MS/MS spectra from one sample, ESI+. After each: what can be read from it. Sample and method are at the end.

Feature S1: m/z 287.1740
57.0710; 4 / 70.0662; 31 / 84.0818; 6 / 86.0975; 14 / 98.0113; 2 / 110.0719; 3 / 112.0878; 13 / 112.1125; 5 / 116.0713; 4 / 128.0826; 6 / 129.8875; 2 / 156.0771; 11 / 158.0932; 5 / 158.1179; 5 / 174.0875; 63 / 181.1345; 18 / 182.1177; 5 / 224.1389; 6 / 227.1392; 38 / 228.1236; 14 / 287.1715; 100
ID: Fragments with one fitting formula: 116.0713 C5H10NO2+, 112.1125 C7H14N+, 86.0975 C5H12N+, 84.0818 C5H10N+, 70.0662 C4H8N+, 57.0710 C4H9+. Elutes at 639 s.

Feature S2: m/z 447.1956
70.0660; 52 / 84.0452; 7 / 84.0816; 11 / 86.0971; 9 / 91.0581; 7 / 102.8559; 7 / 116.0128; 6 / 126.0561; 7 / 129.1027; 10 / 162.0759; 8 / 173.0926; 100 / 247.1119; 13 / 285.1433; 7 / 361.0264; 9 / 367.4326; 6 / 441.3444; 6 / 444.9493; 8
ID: Fragments with one fitting formula: 86.0971 C5H12N+, 84.0816 C5H10N+, 84.0452 C4H6NO+, 70.0660 C4H8N+. Elutes at 641 s.

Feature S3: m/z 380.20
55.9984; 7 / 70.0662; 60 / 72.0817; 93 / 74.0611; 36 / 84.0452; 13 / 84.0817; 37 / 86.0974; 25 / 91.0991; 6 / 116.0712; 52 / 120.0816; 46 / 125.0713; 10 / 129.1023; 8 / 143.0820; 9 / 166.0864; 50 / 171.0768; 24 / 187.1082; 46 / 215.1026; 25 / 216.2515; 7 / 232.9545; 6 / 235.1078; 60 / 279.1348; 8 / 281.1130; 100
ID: Fragments with one fitting formula: 120.0816 C8H10N+, 116.0712 C5H10NO2+, 86.0974 C5H12N+, 84.0817 C5H10N+, 84.0452 C4H6NO+, 74.0611 C3H8NO+, 72.0817 C4H10N+, 70.0662 C4H8N+. Elutes at 641 s.

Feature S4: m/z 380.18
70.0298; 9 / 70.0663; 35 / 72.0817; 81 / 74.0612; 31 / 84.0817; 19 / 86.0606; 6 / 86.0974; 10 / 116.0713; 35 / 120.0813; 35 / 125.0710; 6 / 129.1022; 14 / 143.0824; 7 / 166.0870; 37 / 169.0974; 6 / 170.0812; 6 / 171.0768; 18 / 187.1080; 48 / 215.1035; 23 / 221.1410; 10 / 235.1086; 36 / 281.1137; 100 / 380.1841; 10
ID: Fragments with one fitting formula: 116.0713 C5H10NO2+, 86.0974 C5H12N+, 86.0606 C4H8NO+, 84.0817 C5H10N+, 74.0612 C3H8NO+, 72.0817 C4H10N+, 70.0663 C4H8N+, 70.0298 C3H4NO+. Elutes at 642 s.

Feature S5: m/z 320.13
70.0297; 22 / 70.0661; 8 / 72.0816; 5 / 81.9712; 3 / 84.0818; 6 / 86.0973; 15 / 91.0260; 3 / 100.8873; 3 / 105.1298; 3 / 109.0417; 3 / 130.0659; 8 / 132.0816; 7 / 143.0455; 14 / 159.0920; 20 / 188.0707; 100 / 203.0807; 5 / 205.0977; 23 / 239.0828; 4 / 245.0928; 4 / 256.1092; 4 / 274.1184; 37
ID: Fragments with one fitting formula: 132.0816 C9H10N+, 86.0973 C5H12N+, 84.0818 C5H10N+, 70.0661 C4H8N+, 70.0297 C3H4NO+. Elutes at 644 s.

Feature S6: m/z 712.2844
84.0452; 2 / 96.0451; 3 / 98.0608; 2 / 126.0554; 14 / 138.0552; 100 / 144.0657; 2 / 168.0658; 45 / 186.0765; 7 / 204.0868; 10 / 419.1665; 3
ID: No confident match or formula. Elutes at 644 s.

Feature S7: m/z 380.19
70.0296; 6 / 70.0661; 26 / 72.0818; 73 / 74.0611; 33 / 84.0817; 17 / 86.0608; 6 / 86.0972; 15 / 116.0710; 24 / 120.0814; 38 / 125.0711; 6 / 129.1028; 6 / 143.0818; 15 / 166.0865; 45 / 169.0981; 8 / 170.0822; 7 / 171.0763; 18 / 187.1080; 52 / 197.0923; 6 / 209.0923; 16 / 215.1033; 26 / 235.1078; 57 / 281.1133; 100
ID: Fragments with one fitting formula: 116.0710 C5H10NO2+, 86.0972 C5H12N+, 86.0608 C4H8NO+, 84.0817 C5H10N+, 74.0611 C3H8NO+, 72.0818 C4H10N+, 70.0661 C4H8N+, 70.0296 C3H4NO+. Elutes at 645 s.

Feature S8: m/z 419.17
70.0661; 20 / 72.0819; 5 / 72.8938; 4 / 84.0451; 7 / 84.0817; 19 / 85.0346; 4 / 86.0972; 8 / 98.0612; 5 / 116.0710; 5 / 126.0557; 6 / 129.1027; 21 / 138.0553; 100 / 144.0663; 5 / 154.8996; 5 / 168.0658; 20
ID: Fragments with one fitting formula: 116.0710 C5H10NO2+, 86.0972 C5H12N+, 84.0817 C5H10N+, 84.0451 C4H6NO+, 70.0661 C4H8N+. Elutes at 645 s.

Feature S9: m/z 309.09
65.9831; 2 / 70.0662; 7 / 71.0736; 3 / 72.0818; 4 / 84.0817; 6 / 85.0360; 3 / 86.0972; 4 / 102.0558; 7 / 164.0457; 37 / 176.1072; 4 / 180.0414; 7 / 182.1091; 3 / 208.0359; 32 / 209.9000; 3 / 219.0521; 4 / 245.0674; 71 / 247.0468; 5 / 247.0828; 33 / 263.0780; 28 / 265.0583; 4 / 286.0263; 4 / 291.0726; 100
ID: Fragments with one fitting formula: 102.0558 C4H8NO2+, 84.0817 C5H10N+, 70.0662 C4H8N+. Elutes at 648 s.

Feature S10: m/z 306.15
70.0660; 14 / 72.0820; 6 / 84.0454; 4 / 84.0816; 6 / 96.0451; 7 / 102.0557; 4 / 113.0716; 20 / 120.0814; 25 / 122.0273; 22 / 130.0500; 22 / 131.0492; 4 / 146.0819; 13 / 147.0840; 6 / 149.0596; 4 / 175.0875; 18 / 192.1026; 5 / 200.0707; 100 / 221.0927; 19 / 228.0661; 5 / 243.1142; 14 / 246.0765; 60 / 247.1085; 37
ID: Fragments with one fitting formula: 84.0816 C5H10N+, 72.0820 C4H10N+, 70.0660 C4H8N+. Elutes at 648 s.

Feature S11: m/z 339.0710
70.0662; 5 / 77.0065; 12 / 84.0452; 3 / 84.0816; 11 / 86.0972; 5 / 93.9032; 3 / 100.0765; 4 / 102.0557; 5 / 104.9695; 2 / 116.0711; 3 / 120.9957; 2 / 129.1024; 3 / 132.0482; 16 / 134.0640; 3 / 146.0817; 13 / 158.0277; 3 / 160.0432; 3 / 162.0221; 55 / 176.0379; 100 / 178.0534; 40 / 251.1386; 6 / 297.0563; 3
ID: Fragments with one fitting formula: 102.0557 C4H8NO2+, 84.0816 C5H10N+. Elutes at 653 s.

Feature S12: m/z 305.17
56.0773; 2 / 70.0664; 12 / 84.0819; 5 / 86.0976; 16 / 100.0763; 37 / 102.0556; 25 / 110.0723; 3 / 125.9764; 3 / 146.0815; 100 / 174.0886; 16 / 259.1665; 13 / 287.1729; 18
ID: Fragments with one fitting formula: 146.0815 C6H12NO3+, 102.0556 C4H8NO2+, 86.0976 C5H12N+, 70.0664 C4H8N+. Elutes at 653 s.

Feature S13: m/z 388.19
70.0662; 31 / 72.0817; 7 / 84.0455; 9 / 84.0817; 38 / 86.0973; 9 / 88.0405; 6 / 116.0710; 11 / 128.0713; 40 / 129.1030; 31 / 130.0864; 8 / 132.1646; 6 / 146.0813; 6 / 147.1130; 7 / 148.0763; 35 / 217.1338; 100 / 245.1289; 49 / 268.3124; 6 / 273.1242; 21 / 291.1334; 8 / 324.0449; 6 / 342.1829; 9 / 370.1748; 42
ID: Fragments with one fitting formula: 146.0813 C6H12NO3+, 116.0710 C5H10NO2+, 88.0405 C3H6NO2+, 86.0973 C5H12N+, 84.0817 C5H10N+, 84.0455 C4H6NO+, 72.0817 C4H10N+, 70.0662 C4H8N+. Elutes at 654 s.

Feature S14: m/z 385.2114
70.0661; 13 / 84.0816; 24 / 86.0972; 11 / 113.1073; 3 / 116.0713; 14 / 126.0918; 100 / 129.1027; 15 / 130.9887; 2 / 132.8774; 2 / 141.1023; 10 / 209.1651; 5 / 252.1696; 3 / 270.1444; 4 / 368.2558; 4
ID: Fragments with one fitting formula: 116.0713 C5H10NO2+, 86.0972 C5H12N+, 84.0816 C5H10N+, 70.0661 C4H8N+. Elutes at 655 s.

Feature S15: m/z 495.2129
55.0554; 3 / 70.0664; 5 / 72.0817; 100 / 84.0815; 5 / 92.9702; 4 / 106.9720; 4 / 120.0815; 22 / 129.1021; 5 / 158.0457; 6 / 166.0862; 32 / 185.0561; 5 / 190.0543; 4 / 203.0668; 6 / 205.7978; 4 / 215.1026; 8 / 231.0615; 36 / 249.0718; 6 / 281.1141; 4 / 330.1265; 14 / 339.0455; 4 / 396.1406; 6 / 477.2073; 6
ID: Fragments with one fitting formula: 72.0817 C4H10N+, 70.0664 C4H8N+. Elutes at 656 s.

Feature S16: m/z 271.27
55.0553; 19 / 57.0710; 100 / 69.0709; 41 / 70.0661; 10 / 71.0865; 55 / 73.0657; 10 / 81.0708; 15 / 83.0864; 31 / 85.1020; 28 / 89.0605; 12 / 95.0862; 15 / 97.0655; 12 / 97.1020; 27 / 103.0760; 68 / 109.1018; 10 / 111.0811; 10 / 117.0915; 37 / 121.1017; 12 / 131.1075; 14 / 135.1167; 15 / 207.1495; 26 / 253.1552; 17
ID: Fragments with one fitting formula: 71.0865 C5H11+, 70.0661 C4H8N+, 69.0709 C5H9+, 57.0710 C4H9+, 55.0553 C4H7+. Elutes at 658 s.

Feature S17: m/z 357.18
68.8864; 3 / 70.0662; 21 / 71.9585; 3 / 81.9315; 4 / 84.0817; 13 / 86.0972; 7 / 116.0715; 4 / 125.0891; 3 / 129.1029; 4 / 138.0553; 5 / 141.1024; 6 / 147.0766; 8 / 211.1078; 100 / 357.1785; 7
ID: Fragments with one fitting formula: 86.0972 C5H12N+, 84.0817 C5H10N+, 70.0662 C4H8N+. Elutes at 658 s.

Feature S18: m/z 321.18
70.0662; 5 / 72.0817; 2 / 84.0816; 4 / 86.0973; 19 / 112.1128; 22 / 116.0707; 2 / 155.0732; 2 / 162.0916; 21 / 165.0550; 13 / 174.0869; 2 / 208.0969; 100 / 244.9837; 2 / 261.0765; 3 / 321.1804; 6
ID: Fragments with one fitting formula: 112.1128 C7H14N+, 86.0973 C5H12N+. Elutes at 658 s.

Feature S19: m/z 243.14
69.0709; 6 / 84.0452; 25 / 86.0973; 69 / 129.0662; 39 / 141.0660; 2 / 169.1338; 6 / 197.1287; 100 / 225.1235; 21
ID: Fragments with one fitting formula: 86.0973 C5H12N+, 69.0709 C5H9+. Elutes at 664 s.

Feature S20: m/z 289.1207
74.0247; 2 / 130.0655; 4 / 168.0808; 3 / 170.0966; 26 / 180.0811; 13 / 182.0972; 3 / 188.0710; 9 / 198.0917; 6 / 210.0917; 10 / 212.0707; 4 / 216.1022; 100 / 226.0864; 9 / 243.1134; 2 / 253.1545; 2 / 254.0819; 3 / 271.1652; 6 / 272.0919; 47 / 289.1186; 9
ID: Unassigned. Elutes at 665 s.

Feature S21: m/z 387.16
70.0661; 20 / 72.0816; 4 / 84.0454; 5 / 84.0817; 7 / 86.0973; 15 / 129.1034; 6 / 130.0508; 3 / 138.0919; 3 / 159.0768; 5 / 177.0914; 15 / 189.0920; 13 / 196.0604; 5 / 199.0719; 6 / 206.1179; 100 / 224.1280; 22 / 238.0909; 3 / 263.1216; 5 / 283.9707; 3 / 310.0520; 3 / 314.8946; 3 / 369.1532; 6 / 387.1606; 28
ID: Fragments with one fitting formula: 86.0973 C5H12N+, 84.0817 C5H10N+, 84.0454 C4H6NO+, 70.0661 C4H8N+. Elutes at 666 s.

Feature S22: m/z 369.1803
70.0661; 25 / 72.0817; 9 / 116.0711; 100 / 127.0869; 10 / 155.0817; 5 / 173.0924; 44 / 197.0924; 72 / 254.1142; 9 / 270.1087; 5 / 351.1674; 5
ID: Fragments with one fitting formula: 116.0711 C5H10NO2+, 72.0817 C4H10N+, 70.0661 C4H8N+. Elutes at 668 s.

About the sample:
Organism or sample type: Streptomyces coelicolor
Instrument: Diones UltiMate 3000
Preparation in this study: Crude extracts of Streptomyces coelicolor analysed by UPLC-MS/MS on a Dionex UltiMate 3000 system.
Title: Streptomyces data August 2019
